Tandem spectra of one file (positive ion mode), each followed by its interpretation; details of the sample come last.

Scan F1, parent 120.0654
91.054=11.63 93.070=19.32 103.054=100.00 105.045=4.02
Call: Ion formula C4H10NO3+; adduct and structure open. This scan alone may not settle the call. The spectrum may be mixed. It comes off at 4.6 min. CE 50.

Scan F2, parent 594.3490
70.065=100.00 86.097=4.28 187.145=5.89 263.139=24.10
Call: Tentative composition C29H48N5O8+. It comes off at 4.6 min. CE 50.
Annotated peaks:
  m/z 70.065 C4H8N+
  m/z 86.097 C5H12N+
  m/z 187.145 C9H19N2O2+
  m/z 263.139 C14H19N2O3+

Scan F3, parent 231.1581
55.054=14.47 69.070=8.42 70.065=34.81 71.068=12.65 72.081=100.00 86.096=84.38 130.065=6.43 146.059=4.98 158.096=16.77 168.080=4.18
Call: Low-mass fragments fit 86.096 C5H12N+, 72.081 C4H10N+, 70.065 C4H8N+, 69.070 C5H9+, 55.054 C4H7+. Often a marker: 86.096 (leucine or isoleucine immonium), 70.065 (proline immonium); isomers are possible. No formula scored well. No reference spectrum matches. The spectrum may be mixed. It comes off at 4.6 min. CE 50.

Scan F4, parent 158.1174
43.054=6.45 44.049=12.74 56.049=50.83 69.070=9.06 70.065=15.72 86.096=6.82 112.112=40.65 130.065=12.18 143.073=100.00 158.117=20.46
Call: C8H16NO2+; most likely C8H15NO2 as [M+H]+. No structure assigned. Likely class: Carboxylic acids and derivatives. It comes off at 4.6 min. CE 50.
Annotated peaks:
  m/z 43.054 C3H7+ (loss of C5H9NO2)
  m/z 44.049 C2H6N+ (loss of C6H10O2)
  m/z 56.049 C3H6N+ (loss of C5H10O2)
  m/z 69.070 C5H9+ (loss of C3H7NO2)
  m/z 70.065 C4H8N+ (loss of C4H8O2)
  m/z 86.096 C5H12N+ (loss of C3H4O2)
  m/z 112.112 C7H14N+ (loss of CH2O2)
  m/z 158.117 C8H16NO2+ precursor

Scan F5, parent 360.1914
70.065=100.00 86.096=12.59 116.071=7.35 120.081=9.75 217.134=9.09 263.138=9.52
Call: Likely Pro-Pro-Phe, O=C(O)C(Cc1ccccc1)NC(=O)C1CCCN1C(=O)C1CCCN1 or a close isomer (C19H25N3O4, [M+H]+). Likely class: Polypeptides. It comes off at 4.6 min. CE 50.
Annotated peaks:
  m/z 70.065 C4H8N+
  m/z 86.096 C5H12N+
  m/z 116.071 C5H10NO2+
  m/z 120.081 C8H10N+
  m/z 217.134 C13H17N2O+ (loss of C6H9NO3)
  m/z 263.138 C14H19N2O3+ (loss of C5H7NO)
Structure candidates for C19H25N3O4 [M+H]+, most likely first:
  73% Pro-Pro-Phe, O=C(O)C(Cc1ccccc1)NC(=O)C1CCCN1C(=O)C1CCCN1
  27% not listed

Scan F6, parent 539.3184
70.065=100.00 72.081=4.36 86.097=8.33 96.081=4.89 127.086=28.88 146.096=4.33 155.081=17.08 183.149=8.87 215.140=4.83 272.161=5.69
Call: [M+H]+ of C25H42N6O7; a weak lead is CCC(C)C(NC(=O)C1CCCN1C(=O)CN)C(=O)NCC(=O)N1CCCC1C(=O)NC(C(=O)O)C(C)C or something close to it. Likely class: Polypeptides. It comes off at 4.6 min. CE 50.
Annotated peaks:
  m/z 70.065 C4H8N+
  m/z 72.081 C4H10N+
  m/z 86.097 C5H12N+
  m/z 96.081 C6H10N+
  m/z 127.086 C6H11N2O+
  m/z 146.096 C10H12N+
  m/z 155.081 C7H11N2O2+
  m/z 183.149 C10H19N2O+
  m/z 215.140 C10H19N2O3+
  m/z 272.161 C12H22N3O4+
Structure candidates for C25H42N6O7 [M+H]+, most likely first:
  23% CCC(C)C(NC(=O)C1CCCN1C(=O)CN)C(=O)NCC(=O)N1CCCC1C(=O)NC(C(=O)O)C(C)C
  5% CC(C)CC(NC(=O)C1CCCN1C(=O)CN)C(=O)NCC(=O)N1CCCC1C(=O)NC(C(=O)O)C(C)C (in silico)
  72% not listed

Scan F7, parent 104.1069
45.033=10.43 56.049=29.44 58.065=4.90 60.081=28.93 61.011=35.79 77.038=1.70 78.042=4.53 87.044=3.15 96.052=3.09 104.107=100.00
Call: Ion formula C5H14NO+; adduct and structure open. Likely class: Organonitrogen compounds. This scan alone may not settle the call. The spectrum may be mixed. It comes off at 4.6 min. CE 50.
Annotated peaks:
  m/z 45.033 C2H5O+ (loss of C3H9N)
  m/z 56.049 C3H6N+ (loss of C2H8O)
  m/z 58.065 C3H8N+ (loss of C2H6O)
  m/z 60.081 C3H10N+ (loss of C2H4O)
  m/z 104.107 C5H14NO+ precursor

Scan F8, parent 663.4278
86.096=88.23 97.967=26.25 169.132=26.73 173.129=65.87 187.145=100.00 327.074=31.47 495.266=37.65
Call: C30H59N6O10+; most likely C15H29N3O5 as [2M+H]+. No structure assigned. This ion alone may not settle the call. It comes off at 4.6 min. CE 50.
Annotated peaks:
  m/z 86.096 C5H12N+
  m/z 173.129 C8H17N2O2+
  m/z 187.145 C9H19N2O2+
  m/z 495.266 C20H39N4O10+ (loss of C10H20N2)

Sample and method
Organism or sample type: Escherichia coli
Acquired on: Thermo Orbitrap Exploris 240
Material: culture supernatant
Strain: clinical isolate
Time: 2 h
Dose: 4x MIC
Project: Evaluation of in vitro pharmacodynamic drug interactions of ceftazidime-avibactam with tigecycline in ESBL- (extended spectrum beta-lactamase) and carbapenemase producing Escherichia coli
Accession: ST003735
